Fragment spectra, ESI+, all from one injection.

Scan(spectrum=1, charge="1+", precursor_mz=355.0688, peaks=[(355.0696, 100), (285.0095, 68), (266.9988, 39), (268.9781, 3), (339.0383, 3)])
Reads as siloxane background ion. Confidence 0.95. Retention time: 1407 s.

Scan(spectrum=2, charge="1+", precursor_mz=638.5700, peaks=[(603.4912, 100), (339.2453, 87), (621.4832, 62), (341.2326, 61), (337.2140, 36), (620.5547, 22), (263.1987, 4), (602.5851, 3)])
Best ion formula, uncertain: C39H76NO5+. Some main peaks are unassigned, so the spectrum may be mixed. Retention time: 1408 s.

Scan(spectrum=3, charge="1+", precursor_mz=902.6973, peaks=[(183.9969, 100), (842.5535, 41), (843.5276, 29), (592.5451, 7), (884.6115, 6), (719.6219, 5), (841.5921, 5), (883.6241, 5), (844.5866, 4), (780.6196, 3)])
Best ion formula, uncertain: C54H97NO7P+. A better scan would help confirm this. Some main peaks are unassigned, so the spectrum may be mixed. Retention time: 1417 s.

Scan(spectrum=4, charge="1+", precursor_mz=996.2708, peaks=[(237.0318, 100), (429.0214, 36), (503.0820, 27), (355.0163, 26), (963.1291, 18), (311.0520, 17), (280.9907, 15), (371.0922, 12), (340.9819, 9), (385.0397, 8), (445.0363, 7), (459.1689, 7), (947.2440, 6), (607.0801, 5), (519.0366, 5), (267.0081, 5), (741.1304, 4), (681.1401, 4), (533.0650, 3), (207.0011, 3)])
Reads as siloxane background ion. A better scan would help confirm this. Confidence 0.93. Retention time: 1419 s.

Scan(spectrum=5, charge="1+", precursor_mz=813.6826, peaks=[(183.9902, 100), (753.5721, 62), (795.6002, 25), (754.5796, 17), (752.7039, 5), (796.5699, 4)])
Best ion formula, uncertain: C47H94N2O6P+. A better scan would help confirm this. Some main peaks are unassigned, so the spectrum may be mixed. Retention time: 1421 s.

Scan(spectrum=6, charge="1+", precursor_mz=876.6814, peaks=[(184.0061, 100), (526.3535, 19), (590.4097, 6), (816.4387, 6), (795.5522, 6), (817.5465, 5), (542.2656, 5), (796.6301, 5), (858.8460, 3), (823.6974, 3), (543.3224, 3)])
Best ion formula, uncertain: C52H95NO7P+. A better scan would help confirm this. Confidence 0.71. Retention time: 1424 s.

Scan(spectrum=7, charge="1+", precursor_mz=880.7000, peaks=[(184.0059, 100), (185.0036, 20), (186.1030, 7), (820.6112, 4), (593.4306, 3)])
Best ion formula, uncertain: C52H97NO7P+. What was isolated is the M+2 isotope of that ion. Retention time: 1435 s.

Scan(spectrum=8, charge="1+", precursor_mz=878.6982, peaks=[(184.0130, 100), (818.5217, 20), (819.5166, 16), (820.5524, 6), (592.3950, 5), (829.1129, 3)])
Tentatively the lipid PC 44:3 (C52H98NO8P, [M+H-H2O]+). A better scan would help confirm this. Confidence 0.67. Retention time: 1439 s.

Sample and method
Source: Homo sapiens
MS platform: LTQ Velos ETD
This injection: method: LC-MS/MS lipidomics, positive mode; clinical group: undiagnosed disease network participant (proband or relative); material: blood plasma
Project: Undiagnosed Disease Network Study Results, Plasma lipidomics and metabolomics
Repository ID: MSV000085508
